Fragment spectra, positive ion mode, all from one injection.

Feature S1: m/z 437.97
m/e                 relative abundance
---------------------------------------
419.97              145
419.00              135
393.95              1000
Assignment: Likely inorganic or metal-containing ion. This scan alone may not settle the call. Estimated probability 0.78. Elutes at 9.0 min. CE 35.

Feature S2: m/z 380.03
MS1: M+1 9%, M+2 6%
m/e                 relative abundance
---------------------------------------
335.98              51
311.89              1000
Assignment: Likely inorganic or metal-containing ion. This scan alone may not settle the call. Estimated probability 0.78. Elutes at 9.0 min. CE 35.

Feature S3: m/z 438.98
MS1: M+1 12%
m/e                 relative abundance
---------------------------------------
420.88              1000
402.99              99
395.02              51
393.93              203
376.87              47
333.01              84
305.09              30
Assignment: Likely inorganic or metal-containing ion. This scan alone may not settle the call. Estimated probability 0.78. Elutes at 9.1 min. CE 35.

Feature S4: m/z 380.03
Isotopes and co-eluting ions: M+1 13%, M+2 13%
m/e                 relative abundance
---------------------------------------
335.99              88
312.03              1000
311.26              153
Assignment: Likely inorganic or metal-containing ion. This scan alone may not settle the call. Estimated probability 0.78. Elutes at 8.8 min. CE 35.

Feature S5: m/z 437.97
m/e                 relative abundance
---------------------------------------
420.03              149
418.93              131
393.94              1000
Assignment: Likely inorganic or metal-containing ion. Estimated probability 0.65. Elutes at 9.0 min. CE 35.

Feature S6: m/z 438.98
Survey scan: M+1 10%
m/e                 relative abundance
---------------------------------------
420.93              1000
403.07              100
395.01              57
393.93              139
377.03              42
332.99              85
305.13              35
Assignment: Likely inorganic or metal-containing ion. This scan alone may not settle the call. Estimated probability 0.78. Elutes at 9.1 min. CE 35.

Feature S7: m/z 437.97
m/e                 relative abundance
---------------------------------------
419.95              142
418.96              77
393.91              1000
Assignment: Likely inorganic or metal-containing ion. Estimated probability 0.65. Elutes at 9.1 min. CE 35.

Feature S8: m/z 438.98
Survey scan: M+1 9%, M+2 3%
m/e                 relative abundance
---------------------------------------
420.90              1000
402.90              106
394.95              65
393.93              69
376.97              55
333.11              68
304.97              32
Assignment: Likely inorganic or metal-containing ion. This scan alone may not settle the call. Estimated probability 0.78. Elutes at 8.9 min. CE 35.

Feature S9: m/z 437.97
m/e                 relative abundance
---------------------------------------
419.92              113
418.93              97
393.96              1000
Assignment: Likely inorganic or metal-containing ion. This scan alone may not settle the call. Estimated probability 0.78. Elutes at 8.9 min. CE 35.

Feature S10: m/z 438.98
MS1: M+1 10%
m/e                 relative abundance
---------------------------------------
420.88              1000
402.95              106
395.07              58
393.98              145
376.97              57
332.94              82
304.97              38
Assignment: Likely inorganic or metal-containing ion. This scan alone may not settle the call. Estimated probability 0.78. Elutes at 9.0 min. CE 35.

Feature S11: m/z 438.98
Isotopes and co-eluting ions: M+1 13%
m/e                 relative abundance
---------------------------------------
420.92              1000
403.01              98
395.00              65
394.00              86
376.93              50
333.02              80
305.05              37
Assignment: Likely inorganic or metal-containing ion. This scan alone may not settle the call. Estimated probability 0.78. Elutes at 9.0 min. CE 35.

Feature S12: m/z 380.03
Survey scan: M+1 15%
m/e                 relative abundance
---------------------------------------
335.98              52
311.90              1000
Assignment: Likely inorganic or metal-containing ion. This scan alone may not settle the call. Estimated probability 0.78. Elutes at 8.9 min. CE 35.

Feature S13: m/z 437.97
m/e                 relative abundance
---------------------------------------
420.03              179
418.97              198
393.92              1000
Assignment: Likely inorganic or metal-containing ion. Estimated probability 0.65. Elutes at 8.9 min. CE 35.

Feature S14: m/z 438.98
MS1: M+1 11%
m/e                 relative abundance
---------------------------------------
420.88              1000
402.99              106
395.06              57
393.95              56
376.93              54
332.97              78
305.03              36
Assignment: Likely inorganic or metal-containing ion. Estimated probability 0.80. Elutes at 8.9 min. CE 35.

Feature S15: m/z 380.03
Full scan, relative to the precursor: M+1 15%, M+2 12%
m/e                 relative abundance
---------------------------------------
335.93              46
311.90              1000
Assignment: Likely inorganic or metal-containing ion. This scan alone may not settle the call. Estimated probability 0.78. Elutes at 9.1 min. CE 35.

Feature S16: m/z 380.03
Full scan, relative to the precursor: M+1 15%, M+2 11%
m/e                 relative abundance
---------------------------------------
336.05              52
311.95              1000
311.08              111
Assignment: Likely inorganic or metal-containing ion. This scan alone may not settle the call. Estimated probability 0.78. Elutes at 9.0 min. CE 35.

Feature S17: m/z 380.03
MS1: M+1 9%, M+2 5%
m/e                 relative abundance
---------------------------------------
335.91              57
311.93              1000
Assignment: Likely inorganic or metal-containing ion. This scan alone may not settle the call. Estimated probability 0.78. Elutes at 9.0 min. CE 35.

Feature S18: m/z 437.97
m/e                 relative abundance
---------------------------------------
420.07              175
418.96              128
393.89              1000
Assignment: Likely inorganic or metal-containing ion. This scan alone may not settle the call. Estimated probability 0.78. Elutes at 9.1 min. CE 35.

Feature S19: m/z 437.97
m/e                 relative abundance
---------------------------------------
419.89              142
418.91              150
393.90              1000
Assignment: Likely inorganic or metal-containing ion. This scan alone may not settle the call. Estimated probability 0.78. Elutes at 8.8 min. CE 35.

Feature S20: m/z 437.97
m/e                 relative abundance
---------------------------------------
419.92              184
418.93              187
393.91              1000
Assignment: Likely inorganic or metal-containing ion. Estimated probability 0.65. Elutes at 8.9 min. CE 35.

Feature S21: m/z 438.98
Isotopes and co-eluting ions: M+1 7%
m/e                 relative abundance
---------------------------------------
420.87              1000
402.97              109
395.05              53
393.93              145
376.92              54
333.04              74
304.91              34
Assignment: Likely inorganic or metal-containing ion. Estimated probability 0.65. Elutes at 9.1 min. CE 35.

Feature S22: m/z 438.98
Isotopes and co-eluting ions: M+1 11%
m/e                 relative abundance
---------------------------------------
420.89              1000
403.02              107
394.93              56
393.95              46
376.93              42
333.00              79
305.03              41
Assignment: Likely inorganic or metal-containing ion. This scan alone may not settle the call. Estimated probability 0.78. Elutes at 9.0 min. CE 35.

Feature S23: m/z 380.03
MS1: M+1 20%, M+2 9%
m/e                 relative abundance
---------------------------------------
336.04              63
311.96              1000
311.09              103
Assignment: Likely inorganic or metal-containing ion. This scan alone may not settle the call. Estimated probability 0.78. Elutes at 8.9 min. CE 35.

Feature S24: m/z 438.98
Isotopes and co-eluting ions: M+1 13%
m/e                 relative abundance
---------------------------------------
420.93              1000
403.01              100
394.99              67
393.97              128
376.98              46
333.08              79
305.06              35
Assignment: Likely inorganic or metal-containing ion. This scan alone may not settle the call. Estimated probability 0.78. Elutes at 8.9 min. CE 35.

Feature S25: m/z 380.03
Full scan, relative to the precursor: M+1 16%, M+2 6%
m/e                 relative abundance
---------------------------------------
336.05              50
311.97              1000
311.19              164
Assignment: Likely inorganic or metal-containing ion. This scan alone may not settle the call. Estimated probability 0.78. Elutes at 9.1 min. CE 35.

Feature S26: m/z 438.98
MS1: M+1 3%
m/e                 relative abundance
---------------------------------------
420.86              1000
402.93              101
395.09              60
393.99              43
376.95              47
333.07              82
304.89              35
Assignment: Likely inorganic or metal-containing ion. This scan alone may not settle the call. Estimated probability 0.78. Elutes at 8.9 min. CE 35.

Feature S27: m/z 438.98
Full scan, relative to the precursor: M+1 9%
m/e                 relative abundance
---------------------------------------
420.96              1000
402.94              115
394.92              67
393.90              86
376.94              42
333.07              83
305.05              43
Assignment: Likely inorganic or metal-containing ion. This scan alone may not settle the call. Estimated probability 0.78. Elutes at 9.1 min. CE 35.

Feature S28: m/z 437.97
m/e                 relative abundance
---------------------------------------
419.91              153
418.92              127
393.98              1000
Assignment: Likely inorganic or metal-containing ion. Estimated probability 0.80. Elutes at 9.0 min. CE 35.

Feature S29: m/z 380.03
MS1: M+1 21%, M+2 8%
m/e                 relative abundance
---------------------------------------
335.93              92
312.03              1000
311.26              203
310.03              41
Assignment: Likely inorganic or metal-containing ion. This scan alone may not settle the call. Estimated probability 0.78. Elutes at 8.9 min. CE 35.

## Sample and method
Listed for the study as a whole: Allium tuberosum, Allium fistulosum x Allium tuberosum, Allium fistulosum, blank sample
Acquired on: LTQ-FT (Thermo Fisher Scientific)
Run details: organism: Allium tuberosum; tissue: leaf; cultivar: Kinumidori
Project: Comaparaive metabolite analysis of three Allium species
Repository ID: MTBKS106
